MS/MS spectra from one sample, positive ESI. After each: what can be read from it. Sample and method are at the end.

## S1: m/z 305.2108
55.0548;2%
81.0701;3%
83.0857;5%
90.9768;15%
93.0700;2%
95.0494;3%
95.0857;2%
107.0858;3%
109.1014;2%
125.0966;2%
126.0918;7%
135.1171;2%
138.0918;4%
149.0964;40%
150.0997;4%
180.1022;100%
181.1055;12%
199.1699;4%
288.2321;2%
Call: Best ion formula, uncertain: C19H29O3+. This ion alone may not settle the call. Some main peaks are unassigned, so the spectrum may be mixed. RT 4.2 min.

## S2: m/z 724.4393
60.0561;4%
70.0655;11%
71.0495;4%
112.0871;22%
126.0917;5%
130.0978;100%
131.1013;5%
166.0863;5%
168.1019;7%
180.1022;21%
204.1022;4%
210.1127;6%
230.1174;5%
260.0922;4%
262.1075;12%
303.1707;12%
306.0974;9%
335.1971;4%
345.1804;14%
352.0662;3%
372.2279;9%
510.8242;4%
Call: Low-mass fragments fit 130.0978 C5H12N3O+, 126.0917 C7H12NO+, 112.0871 C5H10N3+, 70.0655 C4H8N+. Formula candidates: C37H62N3O11+ (93% of fragment height). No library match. RT 3.7 min.

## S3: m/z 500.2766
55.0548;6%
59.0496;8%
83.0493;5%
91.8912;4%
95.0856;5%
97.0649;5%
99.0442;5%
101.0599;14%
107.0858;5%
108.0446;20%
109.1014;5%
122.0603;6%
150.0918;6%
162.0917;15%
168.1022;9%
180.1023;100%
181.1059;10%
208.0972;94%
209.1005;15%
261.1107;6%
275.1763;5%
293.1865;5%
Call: Low-mass fragments fit 150.0918 C9H12NO+, 122.0603 C7H8NO+, 108.0446 C6H6NO+, 101.0599 C5H9O2+, 95.0856 C7H11+, 59.0496 C3H7O+, 55.0548 C4H7+. Formula candidates: C27H38N3O6+ (100% of fragment height). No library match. RT 3.9 min.

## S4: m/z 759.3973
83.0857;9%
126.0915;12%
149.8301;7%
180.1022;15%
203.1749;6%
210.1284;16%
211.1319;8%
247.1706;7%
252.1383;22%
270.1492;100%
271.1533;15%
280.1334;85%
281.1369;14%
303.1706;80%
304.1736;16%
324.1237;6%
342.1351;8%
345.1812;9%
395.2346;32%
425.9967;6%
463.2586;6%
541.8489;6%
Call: Low-mass fragments fit 126.0915 C7H12NO+, 83.0857 C6H11+. No confident formula. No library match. RT 4.0 min.

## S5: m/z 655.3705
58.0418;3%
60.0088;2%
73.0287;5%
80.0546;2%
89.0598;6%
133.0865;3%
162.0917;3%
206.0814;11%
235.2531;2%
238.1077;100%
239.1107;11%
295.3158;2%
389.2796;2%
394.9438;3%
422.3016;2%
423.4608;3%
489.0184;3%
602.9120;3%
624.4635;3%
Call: Low-mass fragments fit 89.0598 C4H9O2+, 73.0287 C3H5O2+. No confident formula. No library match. RT 4.3 min.

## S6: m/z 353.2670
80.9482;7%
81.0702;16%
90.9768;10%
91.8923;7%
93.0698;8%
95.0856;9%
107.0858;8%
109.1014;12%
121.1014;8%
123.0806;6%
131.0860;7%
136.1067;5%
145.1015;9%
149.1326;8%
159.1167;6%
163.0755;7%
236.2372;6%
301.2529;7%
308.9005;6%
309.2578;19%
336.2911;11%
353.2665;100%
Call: Low-mass fragments fit 149.1326 C11H17+, 145.1015 C11H13+, 131.0860 C10H11+, 123.0806 C8H11O+, 121.1014 C9H13+, 109.1014 C8H13+, 107.0858 C8H11+, 95.0856 C7H11+, 93.0698 C7H9+, 81.0702 C6H9+. No confident formula. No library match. RT 4.7 min.

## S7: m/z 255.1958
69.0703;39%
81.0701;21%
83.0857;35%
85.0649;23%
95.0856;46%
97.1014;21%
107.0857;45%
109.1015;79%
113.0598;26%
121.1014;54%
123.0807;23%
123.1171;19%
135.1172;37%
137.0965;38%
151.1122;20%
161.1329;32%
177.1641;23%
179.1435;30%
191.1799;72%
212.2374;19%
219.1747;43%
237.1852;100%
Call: Likely formula C15H26O3 ([M+H]+, ion C15H27O3+). RT 4.6 min.
Peak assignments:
237.1852 C15H25O2+ loss of H2O
219.1747 C15H23O+ loss of 2 H2O
191.1799 C14H23+ loss of CH2O2 + H2O
179.1435 C12H19O+ loss of C3H8O2
177.1641 C13H21+ loss of C2H6O3
161.1329 C12H17+ loss of C3H10O3
151.1122 C10H15O+
137.0965 C9H13O+
135.1172 C10H15+
123.1171 C9H15+
123.0807 C8H11O+
121.1014 C9H13+
113.0598 C6H9O2+
109.1015 C8H13+
107.0857 C8H11+
97.1014 C7H13+
95.0856 C7H11+
85.0649 C5H9O+
83.0857 C6H11+
81.0701 C6H9+
69.0703 C5H9+

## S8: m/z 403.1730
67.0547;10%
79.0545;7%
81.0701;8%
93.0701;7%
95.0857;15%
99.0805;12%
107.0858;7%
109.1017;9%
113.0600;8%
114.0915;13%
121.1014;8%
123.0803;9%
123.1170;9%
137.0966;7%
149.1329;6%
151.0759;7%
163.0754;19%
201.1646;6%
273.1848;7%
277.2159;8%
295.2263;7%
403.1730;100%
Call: Best ion formula, uncertain: C20H28NaO7+. RT 4.7 min.
Peak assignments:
403.1730 precursor
273.1848 C18H25O2+
201.1646 C15H21+
163.0754 C10H11O2+
151.0759 C9H11O2+
149.1329 C11H17+
137.0966 C9H13O+
123.1170 C9H15+
123.0803 C8H11O+
121.1014 C9H13+
113.0600 C6H9O2+
109.1017 C8H13+
107.0858 C8H11+
99.0805 C6H11O+
95.0857 C7H11+
93.0701 C7H9+
81.0701 C6H9+
79.0545 C6H7+
67.0547 C5H7+

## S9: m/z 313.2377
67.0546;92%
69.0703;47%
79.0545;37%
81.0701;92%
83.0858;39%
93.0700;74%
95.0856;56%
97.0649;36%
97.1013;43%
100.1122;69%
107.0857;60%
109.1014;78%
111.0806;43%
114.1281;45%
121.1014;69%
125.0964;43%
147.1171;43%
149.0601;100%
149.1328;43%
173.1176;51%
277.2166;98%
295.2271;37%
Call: Precursor loses H2O to 295.2271, 2 H2O to 277.2166. Low-mass fragments fit 173.1176 C9H17O3+, 149.1328 C11H17+, 125.0964 C8H13O+, 121.1014 C9H13+, 114.1281 C7H16N+, 111.0806 C7H11O+, 109.1014 C8H13+, 107.0857 C8H11+, 100.1122 C6H14N+, 97.1013 C7H13+, 97.0649 C6H9O+, 95.0856 C7H11+, 93.0700 C7H9+, 83.0858 C6H11+, 81.0701 C6H9+, 79.0545 C6H7+, 69.0703 C5H9+, 67.0546 C5H7+. No confident formula. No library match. RT 3.9 min.

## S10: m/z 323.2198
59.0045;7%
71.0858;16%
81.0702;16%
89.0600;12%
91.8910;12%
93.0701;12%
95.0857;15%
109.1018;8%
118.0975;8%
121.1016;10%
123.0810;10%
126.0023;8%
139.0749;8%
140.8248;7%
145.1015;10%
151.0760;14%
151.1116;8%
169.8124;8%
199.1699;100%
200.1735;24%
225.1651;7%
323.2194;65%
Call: Low-mass fragments fit 123.0810 C8H11O+, 121.1016 C9H13+, 118.0975 C4H12N3O+, 109.1018 C8H13+, 95.0857 C7H11+, 93.0701 C7H9+, 89.0600 C4H9O2+, 81.0702 C6H9+, 71.0858 C5H11+. No confident formula. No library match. RT 4.7 min.

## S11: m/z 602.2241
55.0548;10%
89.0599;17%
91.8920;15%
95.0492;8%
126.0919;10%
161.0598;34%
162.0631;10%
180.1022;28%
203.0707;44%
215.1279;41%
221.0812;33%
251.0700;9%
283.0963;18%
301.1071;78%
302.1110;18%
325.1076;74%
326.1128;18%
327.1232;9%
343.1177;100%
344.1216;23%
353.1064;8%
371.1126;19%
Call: Best ion formula, uncertain: C30H36NO12+. RT 3.6 min.
Peak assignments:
371.1126 C20H19O7+
343.1177 C19H19O6+
327.1232 C19H19O5+
325.1076 C19H17O5+
301.1071 C17H17O5+
283.0963 C17H15O4+
251.0700 C16H11O3+
221.0812 C12H13O4+
215.1279 C11H19O4+
203.0707 C12H11O3+
180.1022 C10H14NO2+
161.0598 C10H9O2+
95.0492 C6H7O+
89.0599 C4H9O2+
55.0548 C4H7+

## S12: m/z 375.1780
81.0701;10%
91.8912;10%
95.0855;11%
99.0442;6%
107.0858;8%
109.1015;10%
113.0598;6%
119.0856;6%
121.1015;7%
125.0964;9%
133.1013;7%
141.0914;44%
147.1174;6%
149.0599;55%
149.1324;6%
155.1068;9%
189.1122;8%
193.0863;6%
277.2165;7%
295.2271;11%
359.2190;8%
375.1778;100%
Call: Best ion formula, uncertain: C19H28NaO6+. This ion alone may not settle the call. RT 4.3 min.
Peak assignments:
375.1778 precursor
193.0863 C11H13O3+
189.1122 C9H17O4+
155.1068 C9H15O2+
149.1324 C11H17+
149.0599 C9H9O2+
147.1174 C11H15+
141.0914 C8H13O2+
133.1013 C10H13+
125.0964 C8H13O+
121.1015 C9H13+
119.0856 C9H11+
113.0598 C6H9O2+
109.1015 C8H13+
107.0858 C8H11+
99.0442 C5H7O2+
95.0855 C7H11+
81.0701 C6H9+

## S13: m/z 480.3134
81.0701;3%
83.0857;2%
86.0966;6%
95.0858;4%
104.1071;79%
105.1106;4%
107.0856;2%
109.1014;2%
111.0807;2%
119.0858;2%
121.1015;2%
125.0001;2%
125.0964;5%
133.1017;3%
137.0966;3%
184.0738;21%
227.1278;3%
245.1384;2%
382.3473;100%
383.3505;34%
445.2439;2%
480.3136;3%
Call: Likely formula C27H45NO4S ([M+H]+, ion C27H46NO4S+). Class: Steroids and steroid derivatives. A better scan would help confirm this. RT 3.7 min.
Peak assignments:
480.3136 precursor
382.3473 C27H44N+ loss of H2O4S
184.0738 C9H12O4+•
125.0964 C8H13O+
104.1071 C5H14NO+
86.0966 C5H12N+

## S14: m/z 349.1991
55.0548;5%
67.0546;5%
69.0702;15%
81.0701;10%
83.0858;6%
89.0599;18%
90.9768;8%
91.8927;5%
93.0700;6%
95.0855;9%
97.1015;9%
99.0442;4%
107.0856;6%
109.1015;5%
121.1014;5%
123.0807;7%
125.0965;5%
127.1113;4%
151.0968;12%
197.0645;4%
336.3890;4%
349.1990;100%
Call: Best ion formula, uncertain: C18H30NaO5+. This ion alone may not settle the call. RT 4.6 min.
Peak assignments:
349.1990 precursor
151.0968 C6H15O4+
127.1113 C8H15O+
125.0965 C8H13O+
123.0807 C8H11O+
121.1014 C9H13+
109.1015 C8H13+
107.0856 C8H11+
99.0442 C5H7O2+
97.1015 C7H13+
95.0855 C7H11+
93.0700 C7H9+
83.0858 C6H11+
81.0701 C6H9+
69.0702 C5H9+
67.0546 C5H7+
55.0548 C4H7+

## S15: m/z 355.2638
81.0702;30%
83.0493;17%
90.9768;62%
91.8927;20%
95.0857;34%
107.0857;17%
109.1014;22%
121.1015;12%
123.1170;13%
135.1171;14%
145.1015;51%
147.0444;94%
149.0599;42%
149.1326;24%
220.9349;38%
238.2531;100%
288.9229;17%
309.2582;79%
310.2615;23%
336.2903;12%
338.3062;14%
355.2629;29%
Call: Ion formula C24H35O2+; adduct and structure open. May be an in-source fragment. RT 4.7 min.
Peak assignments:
355.2629 precursor
309.2582 C23H33+ loss of CH2O2
149.1326 C11H17+
149.0599 C9H9O2+
147.0444 C9H7O2+
145.1015 C11H13+
135.1171 C10H15+
123.1170 C9H15+
121.1015 C9H13+
109.1014 C8H13+
107.0857 C8H11+
95.0857 C7H11+
83.0493 C5H7O+
81.0702 C6H9+

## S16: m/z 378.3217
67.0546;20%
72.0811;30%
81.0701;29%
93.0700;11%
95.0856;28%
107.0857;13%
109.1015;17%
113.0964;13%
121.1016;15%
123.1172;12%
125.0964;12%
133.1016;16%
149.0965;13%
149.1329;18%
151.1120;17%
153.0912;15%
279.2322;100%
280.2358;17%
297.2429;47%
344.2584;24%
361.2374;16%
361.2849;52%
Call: Best ion formula, uncertain: C20H44NO5+. RT 4.0 min.
Peak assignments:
297.2429 C18H33O3+ loss of C2H11NO2
279.2322 C18H31O2+ loss of C2H13NO3
153.0912 C9H13O2+
151.1120 C10H15O+
149.1329 C11H17+
149.0965 C10H13O+
133.1016 C10H13+
125.0964 C8H13O+
123.1172 C9H15+
121.1016 C9H13+
113.0964 C7H13O+
109.1015 C8H13+
107.0857 C8H11+
95.0856 C7H11+
93.0700 C7H9+
81.0701 C6H9+
67.0546 C5H7+

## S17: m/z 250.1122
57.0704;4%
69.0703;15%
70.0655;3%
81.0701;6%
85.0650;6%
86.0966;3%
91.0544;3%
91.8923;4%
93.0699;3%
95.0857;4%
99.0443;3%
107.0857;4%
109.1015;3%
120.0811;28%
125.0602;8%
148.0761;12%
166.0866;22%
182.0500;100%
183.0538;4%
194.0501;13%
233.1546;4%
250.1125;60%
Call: Best ion formula, uncertain: C11H16N5S+. The call may need more than this one scan. RT 3.8 min.
Peak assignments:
250.1125 precursor
194.0501 C7H8N5S+ loss of C4H8
182.0500 C6H8N5S+ loss of C5H8
120.0811 C8H10N+
81.0701 C6H9+
69.0703 C5H9+
57.0704 C4H9+
Possible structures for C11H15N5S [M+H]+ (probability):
N-(3-methylbut-2-enyl)-2-methylsulfanyl-7H-purin-6-amine, CSc1nc(NCC=C(C)C)c2[nH]cnc2n1: 21%
not listed: 79%

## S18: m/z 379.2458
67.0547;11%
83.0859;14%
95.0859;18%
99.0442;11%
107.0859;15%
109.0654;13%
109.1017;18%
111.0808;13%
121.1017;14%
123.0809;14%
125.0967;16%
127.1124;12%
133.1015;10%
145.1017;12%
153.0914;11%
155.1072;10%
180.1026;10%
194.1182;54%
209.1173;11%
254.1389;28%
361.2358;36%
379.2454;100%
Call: Best ion formula, uncertain: C20H36NaO5+. A better scan would help confirm this. RT 3.7 min.
Peak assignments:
379.2454 precursor
361.2358 C20H34NaO4+ loss of H2O
209.1173 C12H17O3+
155.1072 C9H15O2+
153.0914 C9H13O2+
145.1017 C11H13+
133.1015 C10H13+
127.1124 C8H15O+
125.0967 C8H13O+
123.0809 C8H11O+
121.1017 C9H13+
111.0808 C7H11O+
109.1017 C8H13+
109.0654 C7H9O+
107.0859 C8H11+
99.0442 C5H7O2+
95.0859 C7H11+
83.0859 C6H11+
67.0547 C5H7+
Possible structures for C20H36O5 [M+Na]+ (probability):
PGF1alpha (LMFA03010137), CCCCCC(O)C=CC1C(O)CC(O)C1CCCCCCC(=O)O: 18%
not listed: 82%

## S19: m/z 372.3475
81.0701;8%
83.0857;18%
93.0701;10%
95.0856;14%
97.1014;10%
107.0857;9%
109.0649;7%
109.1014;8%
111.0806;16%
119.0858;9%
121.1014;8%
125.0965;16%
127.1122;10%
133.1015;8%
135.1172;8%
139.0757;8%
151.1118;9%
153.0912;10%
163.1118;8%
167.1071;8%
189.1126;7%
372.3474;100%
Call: Best ion formula, uncertain: C22H46NO3+. RT 3.7 min.
Peak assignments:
372.3474 precursor
167.1071 C10H15O2+
163.1118 C11H15O+
153.0912 C9H13O2+
151.1118 C10H15O+
139.0757 C8H11O2+
135.1172 C10H15+
133.1015 C10H13+
127.1122 C8H15O+
125.0965 C8H13O+
121.1014 C9H13+
119.0858 C9H11+
111.0806 C7H11O+
109.1014 C8H13+
109.0649 C7H9O+
107.0857 C8H11+
97.1014 C7H13+
95.0856 C7H11+
93.0701 C7H9+
83.0857 C6H11+
81.0701 C6H9+

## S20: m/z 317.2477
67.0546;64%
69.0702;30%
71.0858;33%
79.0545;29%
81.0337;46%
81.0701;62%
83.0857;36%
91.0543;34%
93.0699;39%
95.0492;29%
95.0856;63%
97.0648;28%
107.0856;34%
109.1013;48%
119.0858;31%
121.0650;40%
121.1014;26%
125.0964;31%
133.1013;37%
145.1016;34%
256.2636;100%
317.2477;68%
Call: Ion formula C21H33O2+; adduct and structure open. RT 4.4 min.
Peak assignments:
317.2477 precursor
145.1016 C11H13+
133.1013 C10H13+
125.0964 C8H13O+
121.1014 C9H13+
121.0650 C8H9O+
119.0858 C9H11+
109.1013 C8H13+
107.0856 C8H11+
97.0648 C6H9O+
95.0856 C7H11+
95.0492 C6H7O+
93.0699 C7H9+
91.0543 C7H7+
83.0857 C6H11+
81.0701 C6H9+
81.0337 C5H5O+
79.0545 C6H7+
71.0858 C5H11+
69.0702 C5H9+
67.0546 C5H7+

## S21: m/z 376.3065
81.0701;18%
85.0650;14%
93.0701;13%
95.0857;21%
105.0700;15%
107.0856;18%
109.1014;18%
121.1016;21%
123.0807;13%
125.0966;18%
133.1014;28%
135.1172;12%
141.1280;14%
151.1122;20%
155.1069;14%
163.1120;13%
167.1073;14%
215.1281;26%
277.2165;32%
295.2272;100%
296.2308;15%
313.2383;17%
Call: Best ion formula, uncertain: C20H42NO5+. RT 4.2 min.
Peak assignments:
313.2383 C18H33O4+ loss of C2H9NO
295.2272 C18H31O3+ loss of C2H11NO2
277.2165 C18H29O2+ loss of C2H13NO3
167.1073 C10H15O2+
163.1120 C11H15O+
155.1069 C9H15O2+
151.1122 C10H15O+
141.1280 C9H17O+
135.1172 C10H15+
133.1014 C10H13+
125.0966 C8H13O+
123.0807 C8H11O+
121.1016 C9H13+
109.1014 C8H13+
107.0856 C8H11+
105.0700 C8H9+
95.0857 C7H11+
93.0701 C7H9+
85.0650 C5H9O+
81.0701 C6H9+
Possible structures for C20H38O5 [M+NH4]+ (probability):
13,14-dihydro Prostaglandin F1-alpha, CCCCCC(O)CCC1C(O)CC(O)C1CCCCCCC(=O)O: 41%
not listed: 59%

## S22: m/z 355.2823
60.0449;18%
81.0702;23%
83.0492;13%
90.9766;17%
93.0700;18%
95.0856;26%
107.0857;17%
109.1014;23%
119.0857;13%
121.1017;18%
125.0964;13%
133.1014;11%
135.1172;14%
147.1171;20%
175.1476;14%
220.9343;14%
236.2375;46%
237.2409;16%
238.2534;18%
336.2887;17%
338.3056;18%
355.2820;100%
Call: Low-mass fragments fit 147.1171 C11H15+, 135.1172 C10H15+, 133.1014 C10H13+, 125.0964 C8H13O+, 121.1017 C9H13+, 119.0857 C9H11+, 109.1014 C8H13+, 107.0857 C8H11+, 95.0856 C7H11+, 93.0700 C7H9+, 83.0492 C5H7O+, 81.0702 C6H9+, 60.0449 C2H6NO+. No confident formula. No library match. RT 4.6 min.

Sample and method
Organism: Homo sapiens
MS platform: Q Exactive
Study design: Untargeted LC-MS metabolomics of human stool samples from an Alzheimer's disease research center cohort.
Material: stool
Project: U19 Stanford ADRC Samples
